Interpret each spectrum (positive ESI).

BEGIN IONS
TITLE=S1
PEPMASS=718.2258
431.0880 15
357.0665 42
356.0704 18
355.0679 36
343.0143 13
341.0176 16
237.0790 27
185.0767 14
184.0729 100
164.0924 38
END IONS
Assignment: By mass alone: 164.0924 C7H10N5+. It comes off at 940 s.

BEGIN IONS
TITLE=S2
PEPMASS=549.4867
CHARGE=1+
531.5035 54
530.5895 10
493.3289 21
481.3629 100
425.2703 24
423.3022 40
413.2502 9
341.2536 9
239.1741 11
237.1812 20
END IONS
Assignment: Best ion formula, uncertain: C35H65O4+. A better scan would help confirm this. Some main peaks are unassigned, so the spectrum may be mixed. It comes off at 943 s.

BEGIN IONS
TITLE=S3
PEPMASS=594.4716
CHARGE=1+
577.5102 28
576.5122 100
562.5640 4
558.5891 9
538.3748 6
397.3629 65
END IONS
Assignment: Best ion formula, uncertain: C35H64NO6+. A better scan would help confirm this. Some main peaks are unassigned, so the spectrum may be mixed. It comes off at 946 s.

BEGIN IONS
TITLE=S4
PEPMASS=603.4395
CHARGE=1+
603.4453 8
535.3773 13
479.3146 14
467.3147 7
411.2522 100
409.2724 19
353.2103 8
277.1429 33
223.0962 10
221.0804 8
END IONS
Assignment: Best ion formula, uncertain: C40H59O4+. (p = 0.51). It comes off at 951 s.
Peak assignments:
  m/z 603.4453 C40H59O4+ (precursor)
  m/z 535.3773 C35H51O4+ (loss of C5H8)
  m/z 479.3146 C31H43O4+ (loss of C9H16)
  m/z 467.3147 C30H43O4+ (loss of C10H16)
  m/z 411.2522 C26H35O4+ (loss of C14H24)
  m/z 409.2724 C27H37O3+ (loss of C13H22O)
  m/z 353.2103 C23H29O3+
  m/z 277.1429 C16H21O4+
  m/z 223.0962 C12H15O4+
  m/z 221.0804 C12H13O4+

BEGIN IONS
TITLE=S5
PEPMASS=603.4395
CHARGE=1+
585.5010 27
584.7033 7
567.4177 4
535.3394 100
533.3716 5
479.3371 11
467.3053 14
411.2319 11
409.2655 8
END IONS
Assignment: Best ion formula, uncertain: C40H59O4+. A better scan would help confirm this. Some main peaks are unassigned, so the spectrum may be mixed. It comes off at 951 s.

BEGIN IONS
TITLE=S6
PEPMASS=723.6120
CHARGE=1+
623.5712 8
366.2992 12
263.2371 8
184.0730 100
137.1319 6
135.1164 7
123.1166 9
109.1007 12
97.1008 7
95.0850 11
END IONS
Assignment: By mass alone: 137.1319 C10H17+, 135.1164 C10H15+, 123.1166 C9H15+, 109.1007 C8H13+, 97.1008 C7H13+, 95.0850 C7H11+. It comes off at 954 s.

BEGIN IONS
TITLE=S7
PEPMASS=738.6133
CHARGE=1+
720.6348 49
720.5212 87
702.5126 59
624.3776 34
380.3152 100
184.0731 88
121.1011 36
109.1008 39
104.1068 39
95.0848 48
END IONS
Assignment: By mass alone: 121.1011 C9H13+, 109.1008 C8H13+, 104.1068 C5H14NO+, 95.0848 C7H11+. Often a marker: 104.1068 (choline); isomers are possible. It comes off at 955 s.

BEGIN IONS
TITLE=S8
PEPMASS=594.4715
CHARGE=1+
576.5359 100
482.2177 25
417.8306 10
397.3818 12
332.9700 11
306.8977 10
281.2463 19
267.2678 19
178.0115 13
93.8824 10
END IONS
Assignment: Best ion formula, uncertain: C35H64NO6+. It comes off at 956 s.

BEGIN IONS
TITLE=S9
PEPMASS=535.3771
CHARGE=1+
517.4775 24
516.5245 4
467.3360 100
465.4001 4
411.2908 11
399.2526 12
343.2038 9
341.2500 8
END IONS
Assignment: Best ion formula, uncertain: C35H51O4+. A better scan would help confirm this. Some main peaks are unassigned, so the spectrum may be mixed. It comes off at 958 s.

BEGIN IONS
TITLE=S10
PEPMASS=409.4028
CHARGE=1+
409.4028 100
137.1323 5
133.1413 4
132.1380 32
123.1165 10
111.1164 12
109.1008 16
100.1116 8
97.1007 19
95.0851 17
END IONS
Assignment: Ion C27H53O2+, likely [M+H]+ of C27H52O2; structure open. (p = 0.78). It comes off at 961 s.
Peak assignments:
  m/z 409.4028 C27H53O2+ (precursor)
  m/z 137.1323 C10H17+
  m/z 123.1165 C9H15+
  m/z 111.1164 C8H15+
  m/z 109.1008 C8H13+
  m/z 97.1007 C7H13+
  m/z 95.0851 C7H11+

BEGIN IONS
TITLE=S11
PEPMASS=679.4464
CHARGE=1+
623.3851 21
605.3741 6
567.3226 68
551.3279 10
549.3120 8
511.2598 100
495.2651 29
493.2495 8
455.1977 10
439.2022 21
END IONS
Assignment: Best ion formula, uncertain: C42H64O5P+. (p = 0.53). It comes off at 966 s.
Peak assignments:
  m/z 623.3851 C38H56O5P+ (loss of C4H8)
  m/z 605.3741 C38H54O4P+ (loss of C4H10O)
  m/z 567.3226 C34H48O5P+ (loss of C8H16)
  m/z 551.3279 C34H48O4P+ (loss of C8H16O)
  m/z 549.3120 C34H46O4P+ (loss of C8H18O)
  m/z 511.2598 C30H40O5P+ (loss of C12H24)
  m/z 495.2651 C30H40O4P+ (loss of C12H24O)
  m/z 493.2495 C30H38O4P+ (loss of C12H26O)
  m/z 455.1977 C26H32O5P+
  m/z 439.2022 C26H32O4P+
Structure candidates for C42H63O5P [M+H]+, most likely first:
  CC(C)(C)c1ccc(OP(=O)(Oc2ccc(C(C)(C)C)cc2C(C)(C)C)Oc2ccc(C(C)(C)CO)cc2C(C)(C)C)c(C(C)(C)C)c1 (in silico) (14%)
  not listed (86%)

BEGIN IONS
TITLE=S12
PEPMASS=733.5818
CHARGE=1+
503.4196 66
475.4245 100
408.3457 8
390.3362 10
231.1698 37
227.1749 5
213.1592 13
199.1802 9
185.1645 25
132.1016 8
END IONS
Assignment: Formula candidates: C40H82N2O7P+, score 0.67. The first would be C40H81N2O7P as [M+H]+. If C40H82N2O7P+: peaks explained: 503.4196 C29H60O4P+, 475.4245 C28H60O3P+, 408.3457 C25H46NO3+, 390.3362 C25H44NO2+, 231.1698 C11H23N2O3+, 227.1749 C12H23N2O2+, 213.1592 C11H21N2O2+, 199.1802 C11H23N2O+, 185.1645 C10H21N2O+, 132.1016 C6H14NO2+. It comes off at 968 s.

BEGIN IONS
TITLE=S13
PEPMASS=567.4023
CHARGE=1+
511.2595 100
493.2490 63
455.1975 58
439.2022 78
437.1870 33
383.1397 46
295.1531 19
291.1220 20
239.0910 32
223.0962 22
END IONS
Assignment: Ion C36H55O5+, likely [M+H]+ of C36H54O5; structure open. Some main peaks are unassigned, so the spectrum may be mixed. It comes off at 970 s.

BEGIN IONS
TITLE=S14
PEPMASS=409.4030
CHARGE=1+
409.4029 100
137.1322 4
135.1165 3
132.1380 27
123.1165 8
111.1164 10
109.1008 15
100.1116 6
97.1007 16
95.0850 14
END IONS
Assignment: Ion C27H53O2+, likely [M+H]+ of C27H52O2; structure open. (p = 0.78). It comes off at 971 s.
Peak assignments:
  m/z 409.4029 C27H53O2+ (precursor)
  m/z 137.1322 C10H17+
  m/z 135.1165 C10H15+
  m/z 123.1165 C9H15+
  m/z 111.1164 C8H15+
  m/z 109.1008 C8H13+
  m/z 97.1007 C7H13+
  m/z 95.0850 C7H11+

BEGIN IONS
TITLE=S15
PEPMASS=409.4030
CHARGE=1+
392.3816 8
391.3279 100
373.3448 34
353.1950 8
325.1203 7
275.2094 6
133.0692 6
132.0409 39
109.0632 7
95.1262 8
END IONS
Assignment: Best ion formula, uncertain: C27H53O2+. A better scan would help confirm this. Some main peaks are unassigned, so the spectrum may be mixed. It comes off at 971 s.

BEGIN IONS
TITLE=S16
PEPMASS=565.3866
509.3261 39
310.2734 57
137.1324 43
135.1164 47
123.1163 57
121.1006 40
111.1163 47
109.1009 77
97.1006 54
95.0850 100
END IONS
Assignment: Ion C36H53O5+, likely [M+H]+ of C36H52O5; structure open. (p = 0.75). It comes off at 975 s.
Peak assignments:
  m/z 509.3261 C32H45O5+ (loss of C4H8)
  m/z 137.1324 C10H17+
  m/z 135.1164 C10H15+
  m/z 123.1163 C9H15+
  m/z 121.1006 C9H13+
  m/z 111.1163 C8H15+
  m/z 109.1009 C8H13+
  m/z 97.1006 C7H13+
  m/z 95.0850 C7H11+

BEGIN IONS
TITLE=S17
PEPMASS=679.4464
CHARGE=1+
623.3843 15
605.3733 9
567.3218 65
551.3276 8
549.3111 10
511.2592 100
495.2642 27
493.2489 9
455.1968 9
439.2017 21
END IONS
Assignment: Best ion formula, uncertain: C42H64O5P+. (p = 0.53). It comes off at 976 s.
Peak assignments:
  m/z 623.3843 C38H56O5P+ (loss of C4H8)
  m/z 605.3733 C38H54O4P+ (loss of C4H10O)
  m/z 567.3218 C34H48O5P+ (loss of C8H16)
  m/z 551.3276 C34H48O4P+ (loss of C8H16O)
  m/z 549.3111 C34H46O4P+ (loss of C8H18O)
  m/z 511.2592 C30H40O5P+ (loss of C12H24)
  m/z 495.2642 C30H40O4P+ (loss of C12H24O)
  m/z 493.2489 C30H38O4P+ (loss of C12H26O)
  m/z 455.1968 C26H32O5P+
  m/z 439.2017 C26H32O4P+
Structure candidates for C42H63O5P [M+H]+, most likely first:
  CC(C)(C)c1ccc(OP(=O)(Oc2ccc(C(C)(C)C)cc2C(C)(C)C)Oc2ccc(C(C)(C)CO)cc2C(C)(C)C)c(C(C)(C)C)c1 (in silico) (14%)
  not listed (86%)

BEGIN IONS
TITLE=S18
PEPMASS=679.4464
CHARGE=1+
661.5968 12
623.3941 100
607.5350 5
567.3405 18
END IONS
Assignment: Best ion formula, uncertain: C42H64O5P+. A better scan would help confirm this. Some main peaks are unassigned, so the spectrum may be mixed. It comes off at 976 s.

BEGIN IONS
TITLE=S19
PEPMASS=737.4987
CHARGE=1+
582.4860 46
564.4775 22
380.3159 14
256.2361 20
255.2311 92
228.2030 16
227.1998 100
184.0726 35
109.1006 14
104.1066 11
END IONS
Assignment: By mass alone: 109.1006 C8H13+, 104.1066 C5H14NO+. It comes off at 976 s.

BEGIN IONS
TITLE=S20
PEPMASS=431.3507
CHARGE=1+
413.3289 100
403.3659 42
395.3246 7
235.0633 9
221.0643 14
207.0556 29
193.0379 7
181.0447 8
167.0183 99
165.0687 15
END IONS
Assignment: The ion is C28H47O3+. A better scan would help confirm this. Some main peaks are unassigned, so the spectrum may be mixed. It comes off at 978 s.

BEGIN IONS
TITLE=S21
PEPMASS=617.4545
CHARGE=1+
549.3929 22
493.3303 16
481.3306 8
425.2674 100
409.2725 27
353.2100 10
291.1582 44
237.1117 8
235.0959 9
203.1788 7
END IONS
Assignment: Formula candidates: C41H61O4+, score 0.89. The first would be C41H60O4 as [M+H]+. If C41H61O4+: assigned ions: 549.3929 C36H53O4+, 493.3303 C32H45O4+, 481.3306 C31H45O4+, 425.2674 C27H37O4+, 409.2725 C27H37O3+, 353.2100 C23H29O3+, 291.1582 C17H23O4+, 237.1117 C13H17O4+, 235.0959 C13H15O4+, 203.1788 C15H23+. Mass differences fit C5H8 to 549.3929. It comes off at 978 s.

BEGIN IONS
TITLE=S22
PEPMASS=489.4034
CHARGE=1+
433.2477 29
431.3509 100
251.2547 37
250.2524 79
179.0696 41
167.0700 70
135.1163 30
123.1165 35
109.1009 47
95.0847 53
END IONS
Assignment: Best ion formula, uncertain: C30H53N2O3+. A better scan would help confirm this. (p = 0.74). It comes off at 980 s.
Peak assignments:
  m/z 431.3509 C28H47O3+ (loss of C2H6N2)
  m/z 250.2524 C17H32N+
  m/z 179.0696 C10H11O3+
  m/z 167.0700 C9H11O3+
  m/z 135.1163 C10H15+
  m/z 123.1165 C9H15+
  m/z 109.1009 C8H13+
  m/z 95.0847 C7H11+

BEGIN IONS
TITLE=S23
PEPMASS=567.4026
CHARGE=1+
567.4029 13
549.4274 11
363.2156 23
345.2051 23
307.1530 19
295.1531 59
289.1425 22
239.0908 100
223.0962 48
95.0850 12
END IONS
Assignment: Tentatively Furoadhyperforin B, CCC(C)C(=O)C12C(=O)C3=C(OC(C(C)(C)O)C3)C(CC=C(C)C)(CC(CC=C(C)C)C1(C)CCC=C(C)C)C2=O or a related isomer (C36H54O5, [M+H]+). Class: Prenol lipids. (p = 0.52). It comes off at 984 s.
Peak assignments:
  m/z 567.4029 C36H55O5+ (precursor)
  m/z 363.2156 C21H31O5+
  m/z 345.2051 C21H29O4+
  m/z 307.1530 C17H23O5+
  m/z 295.1531 C16H23O5+
  m/z 289.1425 C17H21O4+
  m/z 239.0908 C12H15O5+
  m/z 223.0962 C12H15O4+
  m/z 95.0850 C7H11+

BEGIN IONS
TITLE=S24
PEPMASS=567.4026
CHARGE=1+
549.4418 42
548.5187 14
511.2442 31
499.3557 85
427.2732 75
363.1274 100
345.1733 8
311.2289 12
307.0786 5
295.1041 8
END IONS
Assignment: The ion is C36H55O5+. A better scan would help confirm this. Some main peaks are unassigned, so the spectrum may be mixed. It comes off at 984 s.

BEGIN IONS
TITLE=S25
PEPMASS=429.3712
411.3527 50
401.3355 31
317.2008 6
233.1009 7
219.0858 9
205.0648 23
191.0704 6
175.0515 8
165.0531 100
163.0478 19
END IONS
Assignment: The ion is C29H49O2+. A better scan would help confirm this. Some main peaks are unassigned, so the spectrum may be mixed. It comes off at 986 s.

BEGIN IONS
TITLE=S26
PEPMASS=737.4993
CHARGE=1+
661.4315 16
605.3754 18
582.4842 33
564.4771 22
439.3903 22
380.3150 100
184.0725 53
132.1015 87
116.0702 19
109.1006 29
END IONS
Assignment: By mass alone: 132.1015 C6H14NO2+, 116.0702 C5H10NO2+, 109.1006 C8H13+. It comes off at 990 s.

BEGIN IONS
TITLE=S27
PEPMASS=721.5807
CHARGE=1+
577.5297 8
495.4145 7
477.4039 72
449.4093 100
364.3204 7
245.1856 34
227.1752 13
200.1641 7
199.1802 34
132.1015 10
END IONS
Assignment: Formula candidates: C41H77N4O6+, score 0.13. By mass alone: 132.1015 C6H14NO2+. It comes off at 991 s.

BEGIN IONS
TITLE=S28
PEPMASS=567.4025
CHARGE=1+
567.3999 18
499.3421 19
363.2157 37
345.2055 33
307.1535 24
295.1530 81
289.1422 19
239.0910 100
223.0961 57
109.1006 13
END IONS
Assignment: Tentatively Furoadhyperforin B, CCC(C)C(=O)C12C(=O)C3=C(OC(C(C)(C)O)C3)C(CC=C(C)C)(CC(CC=C(C)C)C1(C)CCC=C(C)C)C2=O or a related isomer (C36H54O5, [M+H]+). Class: Prenol lipids. (p = 0.52). It comes off at 993 s.
Peak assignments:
  m/z 567.3999 C36H55O5+ (precursor)
  m/z 499.3421 C31H47O5+ (loss of C5H8)
  m/z 363.2157 C21H31O5+
  m/z 345.2055 C21H29O4+
  m/z 307.1535 C17H23O5+
  m/z 295.1530 C16H23O5+
  m/z 289.1422 C17H21O4+
  m/z 239.0910 C12H15O5+
  m/z 223.0961 C12H15O4+
  m/z 109.1006 C8H13+

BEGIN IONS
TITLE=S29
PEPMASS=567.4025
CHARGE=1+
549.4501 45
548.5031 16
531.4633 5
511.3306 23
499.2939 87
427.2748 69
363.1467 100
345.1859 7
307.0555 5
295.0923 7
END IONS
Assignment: The ion is C36H55O5+. A better scan would help confirm this. Some main peaks are unassigned, so the spectrum may be mixed. It comes off at 994 s.

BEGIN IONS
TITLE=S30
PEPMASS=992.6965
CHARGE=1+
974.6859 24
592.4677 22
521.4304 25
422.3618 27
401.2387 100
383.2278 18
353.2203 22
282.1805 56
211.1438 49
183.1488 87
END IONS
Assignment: Best ion formula, uncertain: C52H94N7O11+. (p = 0.55). It comes off at 994 s.
Peak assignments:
  m/z 974.6859 C52H92N7O10+ (loss of H2O)
  m/z 422.3618 C26H48NO3+
  m/z 401.2387 C18H33N4O6+
  m/z 353.2203 C22H29N2O2+
  m/z 282.1805 C14H24N3O3+
  m/z 211.1438 C11H19N2O2+
  m/z 183.1488 C10H19N2O+

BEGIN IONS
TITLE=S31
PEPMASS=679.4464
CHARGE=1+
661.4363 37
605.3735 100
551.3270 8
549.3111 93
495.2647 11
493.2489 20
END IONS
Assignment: Formula candidates: C42H64O5P+, score 0.48; C49H59O2+, score 0.28; C32H63N4O11+, score 0.19. Mass differences fit H2O to 661.4363. It comes off at 995 s.

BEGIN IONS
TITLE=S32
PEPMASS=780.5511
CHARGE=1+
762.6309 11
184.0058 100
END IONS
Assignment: Best ion formula, uncertain: C44H79NO8P+. Class: Glycerophospholipids. (p = 0.80). It comes off at 996 s.

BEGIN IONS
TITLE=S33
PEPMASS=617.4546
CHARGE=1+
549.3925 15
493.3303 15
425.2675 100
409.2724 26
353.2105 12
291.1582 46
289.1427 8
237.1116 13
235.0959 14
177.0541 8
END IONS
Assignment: Formula candidates: C41H61O4+, score 0.89. The first would be C41H60O4 as [M+H]+. If C41H61O4+: fragment formulas: 549.3925 C36H53O4+, 493.3303 C32H45O4+, 425.2675 C27H37O4+, 409.2724 C27H37O3+, 353.2105 C23H29O3+, 291.1582 C17H23O4+, 289.1427 C17H21O4+, 237.1116 C13H17O4+, 235.0959 C13H15O4+, 177.0541 C10H9O3+. Mass differences fit C5H8 to 549.3925. It comes off at 997 s.

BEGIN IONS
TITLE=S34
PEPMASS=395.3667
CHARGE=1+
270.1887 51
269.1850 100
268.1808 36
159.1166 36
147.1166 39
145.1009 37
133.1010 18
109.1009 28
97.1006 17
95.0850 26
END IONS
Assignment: By mass alone: 159.1166 C12H15+, 147.1166 C11H15+, 145.1009 C11H13+, 133.1010 C10H13+, 109.1009 C8H13+, 97.1006 C7H13+, 95.0850 C7H11+. It comes off at 1000 s.

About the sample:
Source given for the study: soil microbial community
Acquired on: LTQ Orbitrap Velos Pro
Treatment: dry soil, no rewetting
Time: 0 min after wet-up
Material: arid grassland soil
Method: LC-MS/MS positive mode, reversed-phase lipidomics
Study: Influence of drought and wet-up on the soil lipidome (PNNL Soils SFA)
